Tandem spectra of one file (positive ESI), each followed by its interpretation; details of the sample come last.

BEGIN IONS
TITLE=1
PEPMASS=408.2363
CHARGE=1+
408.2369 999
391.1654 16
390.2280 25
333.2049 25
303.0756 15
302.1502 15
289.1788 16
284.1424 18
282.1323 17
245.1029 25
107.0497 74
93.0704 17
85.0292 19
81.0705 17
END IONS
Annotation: Best ion formula, uncertain: C20H35NNaO6+. Estimated probability 0.64. Retention time: 13.6 min.
Assigned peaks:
m/z 81.0705 C6H9+
m/z 85.0292 C4H5O2+
m/z 93.0704 C7H9+
m/z 107.0497 C7H7O+
m/z 245.1029 C11H17O6+
m/z 282.1323 C12H21NNaO5+
m/z 289.1788 C16H26NaO3+
m/z 333.2049 C18H30NaO4+
m/z 390.2280 C20H33NNaO5+
m/z 408.2369 C20H35NNaO6+ precursor

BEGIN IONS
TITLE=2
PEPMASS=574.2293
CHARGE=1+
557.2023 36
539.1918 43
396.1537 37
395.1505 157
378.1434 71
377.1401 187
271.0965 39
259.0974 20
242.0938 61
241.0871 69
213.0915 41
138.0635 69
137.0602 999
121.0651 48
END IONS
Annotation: Best ion formula, uncertain: C29H36NO11+. Estimated probability 0.51. Retention time: 13.6 min.
Assigned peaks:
m/z 121.0651 C8H9O+
m/z 137.0602 C8H9O2+
m/z 213.0915 C14H13O2+
m/z 241.0871 C15H13O3+
m/z 377.1401 C23H21O5+
m/z 395.1505 C23H23O6+

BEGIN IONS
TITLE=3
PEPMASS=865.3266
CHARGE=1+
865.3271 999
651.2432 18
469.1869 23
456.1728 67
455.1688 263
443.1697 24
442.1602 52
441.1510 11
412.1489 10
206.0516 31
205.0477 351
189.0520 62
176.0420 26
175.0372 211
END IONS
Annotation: Best ion formula, uncertain: C43H54NaO17+. Estimated probability 0.50. Retention time: 13.6 min.
Assigned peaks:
m/z 175.0372 C8H8NaO3+
m/z 205.0477 C9H10NaO4+
m/z 443.1697 C22H28NaO8+
m/z 455.1688 C23H28NaO8+
m/z 651.2432 C33H40NaO12+
m/z 865.3271 C43H54NaO17+ precursor
Structure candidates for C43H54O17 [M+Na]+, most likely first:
COc1cc(C(O)C(CO)Oc2c(OC)cc(C(O)C(CO)Oc3c(OC)cc(C4OCC(Cc5cc(OC)c(O)c(OC)c5)C4CO)cc3OC)cc2OC)ccc1O (in silico) 0.14
not listed 0.86

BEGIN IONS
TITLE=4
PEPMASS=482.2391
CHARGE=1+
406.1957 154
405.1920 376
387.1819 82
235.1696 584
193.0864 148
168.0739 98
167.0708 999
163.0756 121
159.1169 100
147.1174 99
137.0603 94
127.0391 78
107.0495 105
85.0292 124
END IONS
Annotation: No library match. No confident formula. Low-mass fragments fit 147.1174 C11H15+, 107.0495 C7H7O+, 85.0292 C4H5O2+. Retention time: 13.6 min.

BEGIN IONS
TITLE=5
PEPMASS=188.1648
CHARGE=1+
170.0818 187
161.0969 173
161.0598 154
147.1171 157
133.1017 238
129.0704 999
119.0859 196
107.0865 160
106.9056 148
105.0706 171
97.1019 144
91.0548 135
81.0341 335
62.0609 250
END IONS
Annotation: Likely formula C10H21NO2 ([M+H]+, ion C10H22NO2+). Some main peaks are unassigned, so the spectrum may be mixed. Retention time: 13.6 min.

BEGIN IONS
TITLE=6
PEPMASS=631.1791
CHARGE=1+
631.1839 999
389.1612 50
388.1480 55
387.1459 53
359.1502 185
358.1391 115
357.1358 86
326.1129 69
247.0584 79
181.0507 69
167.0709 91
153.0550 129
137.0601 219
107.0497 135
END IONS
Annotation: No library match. No confident formula. Low-mass fragments fit 153.0550 C8H9O3+, 107.0497 C7H7O+. Retention time: 13.6 min.

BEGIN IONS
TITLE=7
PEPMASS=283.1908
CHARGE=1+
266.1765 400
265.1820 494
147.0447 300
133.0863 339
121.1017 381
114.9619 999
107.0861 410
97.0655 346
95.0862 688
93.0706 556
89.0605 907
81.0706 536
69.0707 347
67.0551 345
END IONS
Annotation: Likely formula C16H26O4 ([M+H]+, ion C16H27O4+). Estimated probability 0.86. Retention time: 13.6 min.
Assigned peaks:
m/z 67.0551 C5H7+
m/z 69.0707 C5H9+
m/z 81.0706 C6H9+
m/z 93.0706 C7H9+
m/z 95.0862 C7H11+
m/z 97.0655 C6H9O+
m/z 107.0861 C8H11+
m/z 121.1017 C9H13+
m/z 147.0447 C9H7O2+
m/z 265.1820 C16H25O3+

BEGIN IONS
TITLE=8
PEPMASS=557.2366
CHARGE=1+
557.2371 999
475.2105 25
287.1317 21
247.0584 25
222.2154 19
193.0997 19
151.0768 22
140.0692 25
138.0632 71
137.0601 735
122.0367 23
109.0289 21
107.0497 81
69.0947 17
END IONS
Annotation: Likely formula C28H38O10 ([M+Na]+, ion C28H38NaO10+). Estimated probability 0.72. Retention time: 13.6 min.
Assigned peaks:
m/z 107.0497 C7H7O+
m/z 137.0601 C8H9O2+
m/z 557.2371 C28H38NaO10+ precursor

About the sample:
Sample origin: Cyrtopodium glutiniferum
Acquired on: Q Exactive Plus
Preparation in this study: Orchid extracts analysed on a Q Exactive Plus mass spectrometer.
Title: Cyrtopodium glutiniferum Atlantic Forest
